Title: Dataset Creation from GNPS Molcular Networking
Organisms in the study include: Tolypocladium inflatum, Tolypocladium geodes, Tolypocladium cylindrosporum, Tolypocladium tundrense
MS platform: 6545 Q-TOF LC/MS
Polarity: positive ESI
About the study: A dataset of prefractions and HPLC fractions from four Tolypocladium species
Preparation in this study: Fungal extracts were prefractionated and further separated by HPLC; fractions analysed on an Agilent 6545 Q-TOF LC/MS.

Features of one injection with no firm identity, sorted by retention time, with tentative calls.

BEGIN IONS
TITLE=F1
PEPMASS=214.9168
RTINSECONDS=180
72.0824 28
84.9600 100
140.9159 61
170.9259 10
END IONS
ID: Reads as inorganic or metal-containing ion. Confidence 0.80.

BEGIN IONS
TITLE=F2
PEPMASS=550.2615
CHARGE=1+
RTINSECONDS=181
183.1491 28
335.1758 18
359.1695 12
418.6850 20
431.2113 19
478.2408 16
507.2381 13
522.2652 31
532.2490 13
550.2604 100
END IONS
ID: Neutral losses: H2O to 532.2490, CO to 522.2652.

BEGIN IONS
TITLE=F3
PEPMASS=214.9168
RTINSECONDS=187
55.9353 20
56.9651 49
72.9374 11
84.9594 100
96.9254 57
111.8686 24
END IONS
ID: Reads as inorganic or metal-containing ion. Confidence 0.80.

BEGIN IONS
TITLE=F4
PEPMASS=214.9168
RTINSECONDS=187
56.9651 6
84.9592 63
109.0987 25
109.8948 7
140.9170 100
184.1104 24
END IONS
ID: Reads as inorganic or metal-containing ion. Confidence 0.80.

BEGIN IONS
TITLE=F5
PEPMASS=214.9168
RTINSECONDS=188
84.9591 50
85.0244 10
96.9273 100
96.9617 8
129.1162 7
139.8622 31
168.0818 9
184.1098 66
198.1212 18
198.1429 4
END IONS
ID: Reads as inorganic or metal-containing ion. A better scan would help confirm this. Confidence 0.78.

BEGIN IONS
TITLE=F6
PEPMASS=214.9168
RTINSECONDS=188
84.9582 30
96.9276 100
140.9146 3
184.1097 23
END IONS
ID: Reads as inorganic or metal-containing ion. Confidence 0.65.

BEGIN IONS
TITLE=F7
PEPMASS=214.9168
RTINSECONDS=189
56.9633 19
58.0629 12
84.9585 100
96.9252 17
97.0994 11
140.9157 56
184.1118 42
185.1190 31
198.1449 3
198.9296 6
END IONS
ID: Reads as inorganic or metal-containing ion. Confidence 0.80.

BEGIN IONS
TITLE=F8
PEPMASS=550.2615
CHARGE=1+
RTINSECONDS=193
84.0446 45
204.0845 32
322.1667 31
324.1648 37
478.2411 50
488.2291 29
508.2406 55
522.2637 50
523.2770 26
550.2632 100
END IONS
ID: Small ions: 84.0446 C4H6NO+. Often a marker: 84.0446 (glutamate or glutamine fragment); isomers are possible.

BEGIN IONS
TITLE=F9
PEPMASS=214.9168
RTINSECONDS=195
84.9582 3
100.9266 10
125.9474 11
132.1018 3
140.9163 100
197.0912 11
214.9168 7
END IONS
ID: Reads as inorganic or metal-containing ion. A better scan would help confirm this. Confidence 0.78.

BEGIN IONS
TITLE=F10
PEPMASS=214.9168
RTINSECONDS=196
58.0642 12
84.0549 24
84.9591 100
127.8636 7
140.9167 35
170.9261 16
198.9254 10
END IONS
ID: Reads as inorganic or metal-containing ion. Confidence 0.80.

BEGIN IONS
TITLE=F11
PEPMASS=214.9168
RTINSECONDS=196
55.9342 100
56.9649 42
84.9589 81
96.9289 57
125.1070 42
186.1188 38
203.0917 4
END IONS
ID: Reads as inorganic or metal-containing ion. Confidence 0.65.

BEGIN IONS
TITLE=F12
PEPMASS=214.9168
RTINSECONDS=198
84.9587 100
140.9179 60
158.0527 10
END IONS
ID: Reads as inorganic or metal-containing ion. Confidence 0.65.

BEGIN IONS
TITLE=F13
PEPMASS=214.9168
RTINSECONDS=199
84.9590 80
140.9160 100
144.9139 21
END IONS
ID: Reads as inorganic or metal-containing ion. Confidence 0.80.

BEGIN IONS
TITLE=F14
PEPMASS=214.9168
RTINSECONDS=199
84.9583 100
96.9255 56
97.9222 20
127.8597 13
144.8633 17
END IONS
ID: Reads as inorganic or metal-containing ion. Confidence 0.80.

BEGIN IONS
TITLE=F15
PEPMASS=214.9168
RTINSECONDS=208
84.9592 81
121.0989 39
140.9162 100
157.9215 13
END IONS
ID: Best ion formula, uncertain: C3H2Cl2N2O3P+. A better scan would help confirm this. Some main peaks are unassigned, so the spectrum may be mixed.

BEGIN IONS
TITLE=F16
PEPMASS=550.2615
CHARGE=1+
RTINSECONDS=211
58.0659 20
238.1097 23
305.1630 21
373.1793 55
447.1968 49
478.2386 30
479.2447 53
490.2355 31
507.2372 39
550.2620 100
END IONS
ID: Small ions: 58.0659 C3H8N+.

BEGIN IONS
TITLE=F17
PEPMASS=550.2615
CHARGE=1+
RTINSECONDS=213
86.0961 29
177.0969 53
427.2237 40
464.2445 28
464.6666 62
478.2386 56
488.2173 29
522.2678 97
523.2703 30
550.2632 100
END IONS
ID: Neutral losses: CO to 522.2678. Small ions: 86.0961 C5H12N+. Often a marker: 86.0961 (leucine or isoleucine immonium); isomers are possible.

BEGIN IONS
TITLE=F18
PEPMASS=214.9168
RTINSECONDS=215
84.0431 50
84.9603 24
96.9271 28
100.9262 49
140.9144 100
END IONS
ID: Reads as inorganic or metal-containing ion. Confidence 0.65.

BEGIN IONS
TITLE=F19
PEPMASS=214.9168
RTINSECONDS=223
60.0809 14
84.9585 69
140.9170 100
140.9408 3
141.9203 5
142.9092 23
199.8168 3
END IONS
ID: Reads as inorganic or metal-containing ion. Confidence 0.80.

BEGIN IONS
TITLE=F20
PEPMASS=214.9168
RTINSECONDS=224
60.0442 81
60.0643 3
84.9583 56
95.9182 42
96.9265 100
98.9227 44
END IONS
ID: Reads as inorganic or metal-containing ion. Confidence 0.65.

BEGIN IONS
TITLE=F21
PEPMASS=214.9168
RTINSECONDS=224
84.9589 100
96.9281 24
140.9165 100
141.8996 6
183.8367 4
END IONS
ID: Reads as inorganic or metal-containing ion. Confidence 0.80.

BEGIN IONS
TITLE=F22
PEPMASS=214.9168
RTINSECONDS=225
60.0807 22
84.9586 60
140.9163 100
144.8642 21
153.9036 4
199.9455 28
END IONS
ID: Reads as inorganic or metal-containing ion. Confidence 0.80.

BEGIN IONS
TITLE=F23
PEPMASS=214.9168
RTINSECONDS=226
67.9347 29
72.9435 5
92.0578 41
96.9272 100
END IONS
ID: Reads as inorganic or metal-containing ion. Confidence 0.65.

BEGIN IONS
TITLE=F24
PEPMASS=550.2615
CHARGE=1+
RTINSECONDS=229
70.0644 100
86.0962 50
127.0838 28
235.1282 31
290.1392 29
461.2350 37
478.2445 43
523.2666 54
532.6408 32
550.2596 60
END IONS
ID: Small ions: 86.0962 C5H12N+, 70.0644 C4H8N+. Often a marker: 86.0962 (leucine or isoleucine immonium), 70.0644 (proline immonium); isomers are possible.

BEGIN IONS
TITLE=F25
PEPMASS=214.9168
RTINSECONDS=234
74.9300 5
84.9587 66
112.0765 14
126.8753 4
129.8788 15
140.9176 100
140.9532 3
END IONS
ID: Reads as inorganic or metal-containing ion. Confidence 0.80.

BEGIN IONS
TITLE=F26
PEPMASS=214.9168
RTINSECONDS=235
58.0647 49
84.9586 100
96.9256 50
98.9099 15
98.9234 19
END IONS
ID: Reads as inorganic or metal-containing ion. Confidence 0.65.

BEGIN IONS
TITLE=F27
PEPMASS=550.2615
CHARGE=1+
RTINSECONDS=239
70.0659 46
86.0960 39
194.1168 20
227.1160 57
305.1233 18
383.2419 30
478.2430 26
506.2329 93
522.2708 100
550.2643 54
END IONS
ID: Small ions: 86.0960 C5H12N+, 70.0659 C4H8N+. Often a marker: 86.0960 (leucine or isoleucine immonium), 70.0659 (proline immonium); isomers are possible.

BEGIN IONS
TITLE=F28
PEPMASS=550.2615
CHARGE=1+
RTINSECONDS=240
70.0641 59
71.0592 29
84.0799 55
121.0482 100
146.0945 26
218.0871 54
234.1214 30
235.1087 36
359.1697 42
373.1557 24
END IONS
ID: Small ions: 84.0799 C5H10N+, 70.0641 C4H8N+. Often a marker: 84.0799 (lysine or pipecolate immonium), 70.0641 (proline immonium); isomers are possible.

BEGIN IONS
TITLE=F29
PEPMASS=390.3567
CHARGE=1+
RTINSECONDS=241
83.0823 16
95.0850 19 C7H11+
109.1033 9
197.2129 10
256.9074 15
336.3228 37
354.3377 90 C22H44NO2+ (loss of 2 H2O)
372.3440 38
373.3536 18
390.3569 100 precursor
END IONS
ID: Best ion formula, uncertain: C22H48NO4+. Confidence 0.51.

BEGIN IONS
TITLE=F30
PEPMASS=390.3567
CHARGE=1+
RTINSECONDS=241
55.0533 85 C4H7+
69.0688 24 C5H9+
71.0739 19
81.0690 63 C6H9+
83.0855 49 C6H11+
95.0846 100 C7H11+
113.0939 34
114.0910 41 C6H12NO+
140.1047 28
238.2135 23
END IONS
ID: Best ion formula, uncertain: C22H48NO4+. A better scan would help confirm this. Confidence 0.76.

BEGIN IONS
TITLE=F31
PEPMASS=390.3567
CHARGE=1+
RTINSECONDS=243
55.0551 100 C4H7+
57.0696 50 C4H9+
58.0645 94 C3H8N+
69.0701 67 C5H9+
70.0645 49 C4H8N+
79.0533 43 C6H7+
81.0703 64 C6H9+
95.0858 58 C7H11+
105.0685 35
294.8056 42
END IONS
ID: Best ion formula, uncertain: C22H48NO4+. A better scan would help confirm this. Confidence 0.76.

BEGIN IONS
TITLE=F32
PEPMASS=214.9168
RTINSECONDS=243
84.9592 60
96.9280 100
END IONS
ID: Reads as inorganic or metal-containing ion. A better scan would help confirm this. Confidence 0.72.

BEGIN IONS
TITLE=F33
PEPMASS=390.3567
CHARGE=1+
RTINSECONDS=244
71.0517 24
99.0771 11
121.1009 15 C9H13+
336.3275 39 C22H42NO+ (loss of 3 H2O)
337.3232 10
354.3356 53 C22H44NO2+ (loss of 2 H2O)
355.3403 15
372.3458 37 C22H46NO3+ (loss of H2O)
373.3521 10
390.3562 100 precursor
END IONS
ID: Best ion formula, uncertain: C22H48NO4+. Confidence 0.77.
Ranked candidates for C22H47NO4 [M+H]+: 2-amino-12,16-dimethylicosane-3,10,14,15-tetrol, CCCCC(C)C(O)C(O)CC(C)CC(O)CCCCCCC(O)C(C)N (5%) | 2-amino-12,16-dimethylicosane-3,5,14,15-tetrol, CCCCC(C)C(O)C(O)CC(C)CCCCCCC(O)CC(O)C(C)N (5%) | not listed (90%)

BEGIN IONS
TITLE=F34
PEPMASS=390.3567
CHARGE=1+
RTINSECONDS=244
55.0550 100 C4H7+
56.0485 23 C3H6N+
58.0645 51 C3H8N+
67.0544 88 C5H7+
69.0697 38 C5H9+
70.0647 60 C4H8N+
71.0476 12
81.0684 68
95.0859 21 C7H11+
133.0313 10
END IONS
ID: Best ion formula, uncertain: C22H48NO4+. A better scan would help confirm this. Confidence 0.76.
